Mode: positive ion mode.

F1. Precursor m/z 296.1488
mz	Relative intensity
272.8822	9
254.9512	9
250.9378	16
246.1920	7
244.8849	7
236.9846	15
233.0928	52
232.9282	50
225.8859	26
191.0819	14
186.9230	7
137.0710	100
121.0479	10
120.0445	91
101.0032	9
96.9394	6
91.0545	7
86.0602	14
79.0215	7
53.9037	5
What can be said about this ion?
Small ions: 137.0710 C7H9N2O+, 91.0545 C7H7+, 86.0602 C4H8NO+. Elutes at 1.0 min.

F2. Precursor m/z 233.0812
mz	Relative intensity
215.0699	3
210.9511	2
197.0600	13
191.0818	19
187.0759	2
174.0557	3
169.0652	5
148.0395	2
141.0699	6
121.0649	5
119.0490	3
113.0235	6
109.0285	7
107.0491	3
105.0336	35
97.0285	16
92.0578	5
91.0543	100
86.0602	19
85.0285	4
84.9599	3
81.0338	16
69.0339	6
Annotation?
[M+H]+ of C13H12O4; a weak lead is Goniothalenol, O=C1C=CC2OC(c3ccccc3)C(O)C2O1 or something close to it. (p = 0.65). Elutes at 1.0 min.
Possible structures (probability): Goniothalenol, O=C1C=CC2OC(c3ccccc3)C(O)C2O1 as [M+H]+: 0.39; Goniobutenolide A, O=C1C=CC(=CC(O)C(O)c2ccccc2)O1 as [M+H]+: 0.07; crassalactone D, O=C1C=CC2(CC(O)C(c3ccccc3)O2)O1 as [M+H]+: 0.06; Goniotriol, O=C1C=CC(O)C(C(O)C(O)c2ccccc2)O1 as [M+H-H2O]+: 0.04; none of these: 0.44
Peak assignments: 69.0339 = C4H5O+; 81.0338 = C5H5O+; 85.0285 = C4H5O2+; 91.0543 = C7H7+; 97.0285 = C5H5O2+; 105.0336 = C7H5O+; 109.0285 = C6H5O2+; 113.0235 = C5H5O3+; 121.0649 = C8H9O+; 141.0699 = C11H9+ (loss of C2H4O4); 169.0652 = C12H9O+ (loss of CH2O2 + H2O); 197.0600 = C13H9O2+ (loss of 2 H2O)

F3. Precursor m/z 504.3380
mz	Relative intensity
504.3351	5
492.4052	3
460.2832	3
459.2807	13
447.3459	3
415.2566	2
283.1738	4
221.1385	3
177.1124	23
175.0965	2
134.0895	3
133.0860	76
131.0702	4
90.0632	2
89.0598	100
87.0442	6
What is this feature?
[M+NH4]+ of C22H46O11; best candidate, uncertain: CCOCCOCCOCCOCCOCCOCCOCCOCCOCCOCCO. Likely class: Organooxygen compounds. (p = 0.64). Elutes at 1.0 min.
Possible structures for C22H46O11 [M+NH4]+ (probability): CCOCCOCCOCCOCCOCCOCCOCCOCCOCCOCCO: 0.64; OCCOCCOCCOCCOCCCCOCCOCCOCCOCCOCCO: 0.03; none of these: 0.33
Peak assignments: 87.0442 = C4H7O2+; 89.0598 = C4H9O2+; 133.0860 = C6H13O3+; 177.1124 = C8H17O4+; 459.2807 = C20H43O11+ (loss of C2H7N); 504.3351 = C22H50NO11+ precursor

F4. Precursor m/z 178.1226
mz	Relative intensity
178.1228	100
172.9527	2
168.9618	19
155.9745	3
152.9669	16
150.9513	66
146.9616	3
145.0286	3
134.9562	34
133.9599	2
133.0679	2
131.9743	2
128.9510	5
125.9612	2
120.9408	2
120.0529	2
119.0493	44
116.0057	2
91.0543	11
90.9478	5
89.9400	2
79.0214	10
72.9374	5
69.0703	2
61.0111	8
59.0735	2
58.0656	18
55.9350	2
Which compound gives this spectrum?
Tentative composition C11H16NO+. Elutes at 1.0 min.

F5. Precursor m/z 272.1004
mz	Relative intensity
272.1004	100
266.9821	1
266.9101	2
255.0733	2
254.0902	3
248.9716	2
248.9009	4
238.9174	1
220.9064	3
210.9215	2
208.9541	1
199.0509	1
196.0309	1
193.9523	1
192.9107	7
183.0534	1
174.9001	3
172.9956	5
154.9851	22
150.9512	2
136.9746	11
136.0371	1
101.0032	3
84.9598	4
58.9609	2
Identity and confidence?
The ion is C12H15N3NaO3+. Another ion of the same compound would help confirm this. Elutes at 1.0 min.

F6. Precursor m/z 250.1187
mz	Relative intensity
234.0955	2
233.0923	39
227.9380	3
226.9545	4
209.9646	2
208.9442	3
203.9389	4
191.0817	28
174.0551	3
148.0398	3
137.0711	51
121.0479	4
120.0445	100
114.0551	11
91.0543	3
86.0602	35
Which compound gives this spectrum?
[M+H]+ of C12H15N3O3, probably 2-[[(2S)-2-acetamidopropanoyl]amino]benzamide, CC(=O)NC(C)C(=O)Nc1ccccc1C(N)=O. Likely class: Benzene and substituted derivatives. (p = 0.71). Elutes at 1.0 min.
Possible structures for C12H15N3O3 [M+H]+ (probability): 2-[[(2S)-2-acetamidopropanoyl]amino]benzamide, CC(=O)NC(C)C(=O)Nc1ccccc1C(N)=O: 0.71; none of these: 0.29
Peak assignments: 86.0602 = C4H8NO+; 114.0551 = C5H8NO2+; 120.0445 = C7H6NO+; 137.0711 = C7H9N2O+; 191.0817 = C10H11N2O2+ (loss of C2H5NO); 233.0923 = C12H13N2O3+ (loss of NH3)

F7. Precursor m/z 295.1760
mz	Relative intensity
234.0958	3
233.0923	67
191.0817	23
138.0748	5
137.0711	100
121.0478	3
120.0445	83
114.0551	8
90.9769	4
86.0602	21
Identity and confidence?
Small ions: 137.0711 C7H9N2O+, 114.0551 C5H8NO2+, 86.0602 C4H8NO+. Ranked ion formulas (unconfirmed): C14H23N4O3+, score 0.13. Elutes at 1.0 min.

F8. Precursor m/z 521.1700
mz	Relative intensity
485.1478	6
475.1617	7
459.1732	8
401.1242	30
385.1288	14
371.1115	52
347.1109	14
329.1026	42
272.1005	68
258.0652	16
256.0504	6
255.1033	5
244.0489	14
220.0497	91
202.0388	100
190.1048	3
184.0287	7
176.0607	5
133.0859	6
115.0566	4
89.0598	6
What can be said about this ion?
Small ions: 133.0859 C6H13O3+, 89.0598 C4H9O2+. Elutes at 1.0 min.

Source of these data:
MS platform: Q-Exactive plus
Study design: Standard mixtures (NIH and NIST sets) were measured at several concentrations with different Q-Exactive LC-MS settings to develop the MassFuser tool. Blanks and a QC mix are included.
Dose: concentration level 1
Run type: standard
Material: NIH standard mixture
Method: MS1 resolution 35K, TOP4
Data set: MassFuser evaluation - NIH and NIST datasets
